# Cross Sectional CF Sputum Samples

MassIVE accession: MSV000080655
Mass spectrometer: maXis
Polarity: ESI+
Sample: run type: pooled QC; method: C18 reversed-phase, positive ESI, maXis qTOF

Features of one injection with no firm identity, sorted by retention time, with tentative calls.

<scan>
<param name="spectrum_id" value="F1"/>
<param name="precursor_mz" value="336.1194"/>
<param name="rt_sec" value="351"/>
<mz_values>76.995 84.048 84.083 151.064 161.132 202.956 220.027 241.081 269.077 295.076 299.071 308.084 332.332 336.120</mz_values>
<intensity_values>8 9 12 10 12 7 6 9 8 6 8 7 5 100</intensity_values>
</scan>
Ion formula probably C18H19NNaO4+. Another ion of the same compound would help confirm this.

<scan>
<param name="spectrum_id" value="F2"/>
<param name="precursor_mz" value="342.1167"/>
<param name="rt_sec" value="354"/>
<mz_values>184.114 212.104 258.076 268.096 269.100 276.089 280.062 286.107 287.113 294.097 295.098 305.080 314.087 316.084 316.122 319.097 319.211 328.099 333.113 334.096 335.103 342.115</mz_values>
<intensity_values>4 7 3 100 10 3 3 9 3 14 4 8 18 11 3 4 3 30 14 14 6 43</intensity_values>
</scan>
Losses from the precursor: C2H4 to 314.087. Candidate ion formulas, none certain: C15H20NO8+ 0.16.

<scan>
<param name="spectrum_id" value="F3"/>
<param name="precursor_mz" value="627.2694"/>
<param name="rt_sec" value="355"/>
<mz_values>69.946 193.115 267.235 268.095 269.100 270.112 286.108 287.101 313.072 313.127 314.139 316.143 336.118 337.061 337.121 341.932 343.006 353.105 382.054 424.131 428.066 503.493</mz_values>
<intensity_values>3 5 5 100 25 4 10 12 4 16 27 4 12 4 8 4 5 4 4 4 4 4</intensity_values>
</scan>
Ion formula probably C36H39N2O8+. (p = 0.57).
Fragment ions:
268.095: C13H16O6+•
286.108: C16H16NO4+
287.101: C15H15N2O4+
313.127: C15H21O7+
314.139: C18H20NO4+
337.121: C24H17O2+
382.054: C19H12NO8+
Ranked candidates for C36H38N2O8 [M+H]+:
0.18 CCOC(=O)C(C1=NCCCCC1)=C(O)c1ccccc1C(=O)N1CCCCC=C1C(C(=O)OCC)=C1OC(=O)c2ccccc21
0.09 CCOC(=O)C(C1=CCCCCN1C(=O)c1ccccc1C(=O)C(C(=O)OCC)C1=NCCCCC1)=C1OC(=O)c2ccccc21
0.73 none of these

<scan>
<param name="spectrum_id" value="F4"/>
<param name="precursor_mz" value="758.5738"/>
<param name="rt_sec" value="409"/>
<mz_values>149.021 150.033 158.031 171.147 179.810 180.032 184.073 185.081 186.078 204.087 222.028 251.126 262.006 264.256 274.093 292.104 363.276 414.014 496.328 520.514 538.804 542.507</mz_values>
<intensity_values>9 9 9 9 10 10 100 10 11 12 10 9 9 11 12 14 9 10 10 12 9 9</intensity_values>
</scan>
Ion formula probably C42H81NO8P+. A better scan would help confirm this. (p = 0.65).
Fragment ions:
185.081: C9H13O4+
204.087: C8H14NO5+

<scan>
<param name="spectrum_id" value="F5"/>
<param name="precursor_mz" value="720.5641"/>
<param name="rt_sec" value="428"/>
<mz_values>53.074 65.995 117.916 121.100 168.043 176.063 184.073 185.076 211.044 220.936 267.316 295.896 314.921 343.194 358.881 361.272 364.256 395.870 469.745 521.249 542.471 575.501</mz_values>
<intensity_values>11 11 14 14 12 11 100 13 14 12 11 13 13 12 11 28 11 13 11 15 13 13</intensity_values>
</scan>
Unassigned.

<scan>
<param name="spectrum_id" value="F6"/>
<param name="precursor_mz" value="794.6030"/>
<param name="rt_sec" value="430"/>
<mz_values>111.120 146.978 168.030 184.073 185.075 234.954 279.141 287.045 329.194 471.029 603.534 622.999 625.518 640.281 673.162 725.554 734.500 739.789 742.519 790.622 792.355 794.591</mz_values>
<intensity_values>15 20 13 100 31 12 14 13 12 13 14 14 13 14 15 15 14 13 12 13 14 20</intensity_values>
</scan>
Ion formula probably C46H85NO7P+. A better scan would help confirm this. Much of the strong signal is not assigned to this ion.

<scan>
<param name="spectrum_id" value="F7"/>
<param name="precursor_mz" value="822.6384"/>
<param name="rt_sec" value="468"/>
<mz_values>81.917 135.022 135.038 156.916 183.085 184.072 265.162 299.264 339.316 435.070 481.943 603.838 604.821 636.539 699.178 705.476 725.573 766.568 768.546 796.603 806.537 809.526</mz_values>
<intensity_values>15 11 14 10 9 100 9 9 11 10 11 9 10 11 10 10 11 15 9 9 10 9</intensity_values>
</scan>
Ion formula probably C48H89NO7P+. (p = 0.63)

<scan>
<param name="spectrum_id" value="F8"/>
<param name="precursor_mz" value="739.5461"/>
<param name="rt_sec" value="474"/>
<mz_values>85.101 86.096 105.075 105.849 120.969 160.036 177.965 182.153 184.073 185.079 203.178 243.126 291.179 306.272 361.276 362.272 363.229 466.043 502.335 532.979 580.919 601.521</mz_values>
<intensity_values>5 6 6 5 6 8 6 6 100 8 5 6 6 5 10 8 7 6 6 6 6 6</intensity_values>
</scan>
Fragments with one fitting formula: 86.096 C5H12N+, 85.101 C6H13+.

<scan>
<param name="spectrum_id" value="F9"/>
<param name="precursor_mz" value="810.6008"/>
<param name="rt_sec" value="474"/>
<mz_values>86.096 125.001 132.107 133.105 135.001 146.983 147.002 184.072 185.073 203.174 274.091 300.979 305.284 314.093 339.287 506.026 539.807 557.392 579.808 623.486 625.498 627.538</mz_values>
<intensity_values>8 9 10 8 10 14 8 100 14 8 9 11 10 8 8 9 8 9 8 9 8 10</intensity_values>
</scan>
Likely formula C46H84NO8P ([M+H]+, ion C46H85NO8P+). Likely class: Glycerophospholipids. (p = 0.98).
Fragment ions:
86.096: C5H12N+
125.001: C2H6O4P+
146.983: C4H4O4P+
305.284: C21H37O+
314.093: C17H17NO3P+
625.498: C37H70O5P+

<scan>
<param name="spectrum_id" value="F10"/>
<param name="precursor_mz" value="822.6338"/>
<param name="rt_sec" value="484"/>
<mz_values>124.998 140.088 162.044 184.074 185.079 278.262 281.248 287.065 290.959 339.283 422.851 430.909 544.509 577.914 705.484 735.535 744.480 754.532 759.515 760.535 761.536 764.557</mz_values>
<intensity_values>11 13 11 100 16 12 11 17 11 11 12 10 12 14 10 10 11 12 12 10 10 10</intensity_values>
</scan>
Ion formula probably C48H89NO7P+. (p = 0.57).
Fragment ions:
281.248: C18H33O2+
544.509: C36H66NO2+
735.535: C43H76O7P+
764.557: C44H79NO7P+

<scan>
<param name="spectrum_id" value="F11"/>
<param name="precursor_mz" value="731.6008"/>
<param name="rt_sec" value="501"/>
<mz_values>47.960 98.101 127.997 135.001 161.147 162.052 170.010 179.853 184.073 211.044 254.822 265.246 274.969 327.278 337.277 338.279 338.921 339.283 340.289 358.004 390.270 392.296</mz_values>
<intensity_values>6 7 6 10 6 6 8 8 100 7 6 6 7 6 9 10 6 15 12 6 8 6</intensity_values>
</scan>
Ion formula probably C41H84N2O6P+. (p = 0.52).
Fragment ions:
327.278: C22H35N2+
338.279: C17H41NO3P+
392.296: C27H38NO+

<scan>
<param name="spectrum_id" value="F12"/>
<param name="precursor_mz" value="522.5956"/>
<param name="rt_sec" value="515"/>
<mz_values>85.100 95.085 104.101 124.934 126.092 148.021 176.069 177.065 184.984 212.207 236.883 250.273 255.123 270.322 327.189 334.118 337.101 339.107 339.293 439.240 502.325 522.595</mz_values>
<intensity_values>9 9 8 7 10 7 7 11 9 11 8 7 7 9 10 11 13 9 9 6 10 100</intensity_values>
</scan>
Ion formula probably C36H76N+.

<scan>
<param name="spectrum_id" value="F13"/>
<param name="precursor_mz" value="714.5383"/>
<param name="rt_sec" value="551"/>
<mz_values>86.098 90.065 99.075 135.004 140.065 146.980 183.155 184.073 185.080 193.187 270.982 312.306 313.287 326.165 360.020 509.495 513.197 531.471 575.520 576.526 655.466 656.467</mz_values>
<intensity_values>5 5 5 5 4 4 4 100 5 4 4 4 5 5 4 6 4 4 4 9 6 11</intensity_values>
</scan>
Ion formula probably C38H78NNaO7P+. Likely class: Glycerophospholipids. Another ion of the same compound would help confirm this. (p = 0.74).
Fragment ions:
655.466: C35H69NaO7P+

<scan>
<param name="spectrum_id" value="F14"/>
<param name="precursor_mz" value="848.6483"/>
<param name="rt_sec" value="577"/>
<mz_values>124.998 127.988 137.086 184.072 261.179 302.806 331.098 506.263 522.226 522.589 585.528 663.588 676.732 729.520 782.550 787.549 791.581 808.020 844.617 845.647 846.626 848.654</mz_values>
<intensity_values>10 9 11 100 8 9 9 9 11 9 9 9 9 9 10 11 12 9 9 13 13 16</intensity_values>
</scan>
Tentatively the lipid PC O-42:6 (C50H90NO7P, [M+H]+). A better scan would help confirm this. (p = 0.67).
Fragment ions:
585.528: C39H69O3+
791.581: C46H82NO7P+•
848.654: C50H91NO7P+ precursor

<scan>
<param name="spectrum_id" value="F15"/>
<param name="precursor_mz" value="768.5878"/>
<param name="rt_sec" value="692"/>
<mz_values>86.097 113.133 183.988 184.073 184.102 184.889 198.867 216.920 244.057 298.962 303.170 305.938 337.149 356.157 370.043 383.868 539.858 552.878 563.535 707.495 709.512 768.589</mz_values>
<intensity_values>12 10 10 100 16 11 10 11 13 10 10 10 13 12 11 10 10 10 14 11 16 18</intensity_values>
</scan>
Ion formula probably C44H83NO7P+. Likely class: Glycerophospholipids. (p = 0.70).
Fragment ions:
86.097: C5H12N+
113.133: C8H17+
244.057: C6H15NO7P+
303.170: C15H28O4P+
709.512: C41H74O7P+
768.589: C44H83NO7P+ precursor
